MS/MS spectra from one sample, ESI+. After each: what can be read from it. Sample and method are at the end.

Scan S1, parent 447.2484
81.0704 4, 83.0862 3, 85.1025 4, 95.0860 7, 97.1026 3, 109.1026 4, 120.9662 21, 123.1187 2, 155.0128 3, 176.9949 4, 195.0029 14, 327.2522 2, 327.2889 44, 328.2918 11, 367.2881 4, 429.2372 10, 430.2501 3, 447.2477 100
Mass differences fit H2O to 429.2372. Fragments with one fitting formula: 95.0860 C7H11+, 81.0704 C6H9+. Elutes at 3.8 min.

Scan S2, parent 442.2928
81.0704 13 <C6H9+>, 83.0869 14, 85.1025 6, 87.0453 5, 95.0859 22 <C7H11+>, 97.1016 15 <C7H13+>, 98.9845 21 <H4O4P+>, 109.1013 13 <C8H13+>, 111.1184 5, 123.1184 9, 137.1339 5, 155.0102 100 <C3H8O5P+>, 317.2061 19, 318.2150 5, 327.2888 53, 328.2927 16, 407.2549 21 <C20H40O6P+ (H2O + NH3 lost)>, 408.2577 8
Tentatively the lipid LPA 17:0 (C20H41O7P, [M+NH4]+). Elutes at 3.8 min.

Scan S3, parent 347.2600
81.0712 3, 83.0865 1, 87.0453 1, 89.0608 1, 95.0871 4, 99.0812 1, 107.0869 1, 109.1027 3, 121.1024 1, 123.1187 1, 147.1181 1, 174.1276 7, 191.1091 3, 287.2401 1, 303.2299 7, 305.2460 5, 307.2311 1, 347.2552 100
Mass differences fit C2H4O2 to 287.2401. Elutes at 3.8 min.

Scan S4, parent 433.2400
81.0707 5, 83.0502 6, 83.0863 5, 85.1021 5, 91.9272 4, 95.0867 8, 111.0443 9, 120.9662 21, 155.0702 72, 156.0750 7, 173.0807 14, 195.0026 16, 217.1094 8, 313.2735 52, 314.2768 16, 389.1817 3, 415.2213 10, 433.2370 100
Fragments with one fitting formula: 173.0807 C8H13O4+, 155.0702 C8H11O3+, 111.0443 C6H7O2+. Elutes at 3.8 min.

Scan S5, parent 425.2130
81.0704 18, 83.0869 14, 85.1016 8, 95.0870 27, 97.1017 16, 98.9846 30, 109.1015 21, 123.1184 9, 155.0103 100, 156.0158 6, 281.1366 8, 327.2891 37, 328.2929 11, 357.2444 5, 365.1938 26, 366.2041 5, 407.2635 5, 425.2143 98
Fragments with one fitting formula: 109.1015 C8H13+, 97.1017 C7H13+, 85.1016 C6H13+, 81.0704 C6H9+. Elutes at 3.9 min.

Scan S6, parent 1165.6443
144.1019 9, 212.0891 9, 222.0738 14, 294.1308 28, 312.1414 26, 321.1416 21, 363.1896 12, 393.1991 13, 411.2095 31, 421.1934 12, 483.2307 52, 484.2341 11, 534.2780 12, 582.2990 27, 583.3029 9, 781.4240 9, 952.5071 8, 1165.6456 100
Fragments with one fitting formula: 144.1019 C7H14NO2+. Elutes at 3.9 min.

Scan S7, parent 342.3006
81.0705 14 <C6H9+>, 83.0869 7, 85.1025 6, 86.0970 21 <C5H12N+>, 95.0859 20 <C7H11+>, 97.1027 7, 109.1027 14, 118.0865 100 <C5H12NO2+>, 132.1020 18 <C6H14NO2+>, 163.0774 7, 281.2520 6, 283.2635 10 <C18H35O2+ (C2H5NO lost)>, 301.1455 36, 301.1797 17, 302.1492 7, 303.1957 10, 307.2627 23 <C20H35O2+ (H2O + NH3 lost)>, 325.2785 7
C20H40NO3+; most likely C20H39NO3 as [M+H]+. No structure assigned. Class: Carboxylic acids and derivatives. Elutes at 4.0 min.

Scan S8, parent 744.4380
144.1018 100 <C7H14NO2+>, 158.1175 52 <C8H16NO2+>, 172.0967 62 <C8H14NO3+>, 172.1330 79 <C9H18NO2+>, 184.0760 13 <C12H10NO+>, 186.1125 22 <C9H16NO3+>, 200.1281 26 <C10H18NO3+>, 258.1329 18 <C12H20NO5+>, 272.1491 27 <C13H22NO5+>, 329.2067 73 <C16H29N2O5+>, 343.2225 65 <C17H31N2O5+>, 344.2248 13, 357.2017 23 <C17H29N2O6+>, 371.2173 21 <C18H31N2O6+>, 500.2957 20 <C24H42N3O8+>, 528.3359 13, 699.4157 36 <C34H59N4O11+ (CH3NO lost)>, 700.4177 14
Tentative composition C35H62N5O12+. Elutes at 4.0 min.

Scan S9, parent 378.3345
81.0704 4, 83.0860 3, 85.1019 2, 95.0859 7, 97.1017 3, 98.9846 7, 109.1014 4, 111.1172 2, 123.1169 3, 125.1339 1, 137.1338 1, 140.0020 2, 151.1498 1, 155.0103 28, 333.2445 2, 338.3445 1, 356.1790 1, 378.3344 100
Composition C22H45NNaO2+; not identified further. This ion alone may not settle the call. Elutes at 4.1 min.

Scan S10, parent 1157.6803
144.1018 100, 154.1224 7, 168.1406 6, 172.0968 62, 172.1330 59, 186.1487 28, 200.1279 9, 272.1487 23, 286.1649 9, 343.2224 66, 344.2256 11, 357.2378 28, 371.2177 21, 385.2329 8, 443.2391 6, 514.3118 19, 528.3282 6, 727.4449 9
Fragments with one fitting formula: 172.1330 C9H18NO2+, 172.0968 C8H14NO3+, 154.1224 C9H16NO+, 144.1018 C7H14NO2+. Elutes at 4.1 min.

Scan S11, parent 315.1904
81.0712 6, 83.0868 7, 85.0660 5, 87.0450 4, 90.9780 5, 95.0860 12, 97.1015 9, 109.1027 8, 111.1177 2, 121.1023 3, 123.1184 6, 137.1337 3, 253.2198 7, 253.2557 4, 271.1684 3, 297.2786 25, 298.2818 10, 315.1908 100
Fragments with one fitting formula: 97.1015 C7H13+, 95.0860 C7H11+. Elutes at 4.2 min.

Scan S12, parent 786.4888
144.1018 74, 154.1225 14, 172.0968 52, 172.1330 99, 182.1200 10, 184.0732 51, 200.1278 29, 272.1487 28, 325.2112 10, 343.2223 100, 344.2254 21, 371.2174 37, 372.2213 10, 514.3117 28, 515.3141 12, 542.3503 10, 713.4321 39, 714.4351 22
Fragments with one fitting formula: 172.1330 C9H18NO2+, 172.0968 C8H14NO3+, 154.1225 C9H16NO+, 144.1018 C7H14NO2+. Elutes at 4.3 min.

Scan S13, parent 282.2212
81.0705 15 <C6H9+>, 83.0860 19 <C6H11+>, 85.1016 7 <C6H13+>, 87.0446 7, 95.0859 19 <C7H11+>, 97.1016 16 <C7H13+>, 101.0600 15, 109.1014 11 <C8H13+>, 111.1171 9 <C8H15+>, 121.1013 8 <C9H13+>, 123.1171 6 <C9H15+>, 134.0980 6, 135.1169 9 <C10H15+>, 149.1324 7 <C11H17+>, 186.1124 19, 247.2416 7, 265.2563 6, 282.2213 100 <precursor>
Tentative composition C20H28N+. This spectrum alone may not be enough to confirm it. Elutes at 4.4 min.

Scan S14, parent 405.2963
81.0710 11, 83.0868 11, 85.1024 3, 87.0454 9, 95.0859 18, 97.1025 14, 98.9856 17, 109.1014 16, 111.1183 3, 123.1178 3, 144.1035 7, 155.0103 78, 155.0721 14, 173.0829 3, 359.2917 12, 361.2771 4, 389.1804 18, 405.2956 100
Mass differences fit CH2O2 to 359.2917. Fragments with one fitting formula: 109.1014 C8H13+, 95.0859 C7H11+. Elutes at 4.4 min.

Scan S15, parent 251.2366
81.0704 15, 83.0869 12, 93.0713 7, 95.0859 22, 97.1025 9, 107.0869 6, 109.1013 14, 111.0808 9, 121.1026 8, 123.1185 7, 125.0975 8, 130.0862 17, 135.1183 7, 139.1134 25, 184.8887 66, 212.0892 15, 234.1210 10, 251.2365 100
Tentative composition C17H31O+. Elutes at 4.5 min.

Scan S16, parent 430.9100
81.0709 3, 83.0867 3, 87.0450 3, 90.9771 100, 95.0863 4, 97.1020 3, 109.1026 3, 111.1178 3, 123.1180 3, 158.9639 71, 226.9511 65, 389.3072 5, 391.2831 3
Reads as inorganic or metal-containing ion. Elutes at 4.5 min.

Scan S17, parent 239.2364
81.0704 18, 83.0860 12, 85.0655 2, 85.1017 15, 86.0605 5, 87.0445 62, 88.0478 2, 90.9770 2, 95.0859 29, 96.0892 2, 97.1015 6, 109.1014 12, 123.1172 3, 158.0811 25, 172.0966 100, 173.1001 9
Tentative composition C16H31O+. Much of the strong signal is not assigned to this ion. Elutes at 4.5 min.

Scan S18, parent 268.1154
81.0704 5 <C6H9+>, 83.0861 4 <C6H11+>, 86.0607 3, 87.0446 44 <C4H7O2+>, 90.9771 5, 95.0859 7 <C7H11+>, 97.1014 5 <C7H13+>, 98.9844 6, 101.0601 54 <C5H9O2+>, 102.0633 4, 109.1015 4 <C8H13+>, 172.0966 68 <C8H14NO3+ (C3H5NaO2 lost)>, 173.1000 7, 186.1123 100 <C9H16NO3+ (C2H3NaO2 lost)>, 187.1158 13, 194.0787 5 <C8H13NNaO3+ (C3H6O2 lost)>, 208.0944 5 <C9H15NNaO3+ (C2H4O2 lost)>, 268.1151 26 <precursor>
C11H19NNaO5+; most likely C11H19NO5 as [M+Na]+. No structure assigned. This ion alone may not settle the call. Elutes at 4.5 min.

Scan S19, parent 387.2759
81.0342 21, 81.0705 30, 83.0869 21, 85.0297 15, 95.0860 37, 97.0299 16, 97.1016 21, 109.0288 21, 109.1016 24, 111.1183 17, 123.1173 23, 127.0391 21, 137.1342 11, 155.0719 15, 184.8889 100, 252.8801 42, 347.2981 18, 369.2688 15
Fragments with one fitting formula: 127.0391 C6H7O3+, 123.1173 C9H15+, 109.1016 C8H13+, 109.0288 C6H5O2+, 97.1016 C7H13+, 95.0860 C7H11+, 81.0705 C6H9+. Elutes at 4.5 min.

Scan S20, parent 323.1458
81.0705 10 <C6H9+>, 83.0861 10 <C6H11+>, 85.0655 6 <C5H9O+>, 85.1026 4, 95.0859 17 <C7H11+>, 97.1016 8 <C7H13+>, 107.0870 4, 109.1014 12 <C8H13+>, 111.1183 4, 121.1026 5, 123.1184 8, 135.1184 5, 137.1340 5, 173.0828 4, 184.8892 5, 217.1071 9 <C10H17O5+>, 251.1251 13 <C12H20NaO4+ (C3H4O2 lost)>, 323.1461 100 <precursor>
Tentative composition C15H24NaO6+. This scan alone may not settle the call. Elutes at 4.6 min.

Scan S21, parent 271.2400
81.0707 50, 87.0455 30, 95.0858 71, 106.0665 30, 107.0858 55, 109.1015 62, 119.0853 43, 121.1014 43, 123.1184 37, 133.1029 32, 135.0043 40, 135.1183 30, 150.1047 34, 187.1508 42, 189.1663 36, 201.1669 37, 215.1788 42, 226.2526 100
Mass differences fit C4H8 to 215.1788. Fragments with one fitting formula: 121.1014 C9H13+, 119.0853 C9H11+, 109.1015 C8H13+, 107.0858 C8H11+, 95.0858 C7H11+. Elutes at 4.6 min.

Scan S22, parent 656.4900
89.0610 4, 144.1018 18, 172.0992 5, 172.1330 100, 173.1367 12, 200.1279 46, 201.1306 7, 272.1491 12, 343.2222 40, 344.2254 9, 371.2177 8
Fragments with one fitting formula: 172.1330 C9H18NO2+, 144.1018 C7H14NO2+. Elutes at 4.6 min.

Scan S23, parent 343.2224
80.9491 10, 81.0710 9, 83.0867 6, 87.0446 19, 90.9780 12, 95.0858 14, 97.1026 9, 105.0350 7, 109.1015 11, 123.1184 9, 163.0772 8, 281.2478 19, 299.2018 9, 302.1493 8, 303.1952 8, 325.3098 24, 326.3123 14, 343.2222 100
Fragments with one fitting formula: 109.1015 C8H13+, 95.0858 C7H11+, 87.0446 C4H7O2+. Elutes at 4.7 min.

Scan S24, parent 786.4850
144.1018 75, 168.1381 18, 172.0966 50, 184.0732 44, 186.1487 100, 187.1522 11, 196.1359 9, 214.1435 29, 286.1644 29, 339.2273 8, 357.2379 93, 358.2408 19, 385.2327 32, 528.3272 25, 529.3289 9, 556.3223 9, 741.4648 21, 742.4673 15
Mass differences fit CH3NO to 741.4648. Fragments with one fitting formula: 172.0966 C8H14NO3+, 168.1381 C10H18NO+, 144.1018 C7H14NO2+. Elutes at 4.7 min.

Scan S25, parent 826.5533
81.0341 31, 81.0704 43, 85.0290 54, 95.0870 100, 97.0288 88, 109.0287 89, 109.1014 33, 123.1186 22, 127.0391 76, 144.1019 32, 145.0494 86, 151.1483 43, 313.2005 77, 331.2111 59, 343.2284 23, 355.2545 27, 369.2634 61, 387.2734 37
Fragments with one fitting formula: 151.1483 C11H19+, 145.0494 C6H9O4+, 144.1019 C7H14NO2+, 127.0391 C6H7O3+, 109.1014 C8H13+, 109.0287 C6H5O2+, 97.0288 C5H5O2+, 85.0290 C4H5O2+, 81.0704 C6H9+, 81.0341 C5H5O+. Elutes at 4.7 min.

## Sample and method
Organism or sample type: Rothia sp.
Acquired on: Q-Exactive
Preparation in this study: Methanol extracts of Rothia isolates analysed by non-targeted LC-MS/MS on a Q-Exactive.
Extract: methanol
Strain: isolate 32
Dataset: Rothia Isolates
Keywords: Metabolic profile, Rothia, Valinomycin, non-targeted LC-MS/MS
MassIVE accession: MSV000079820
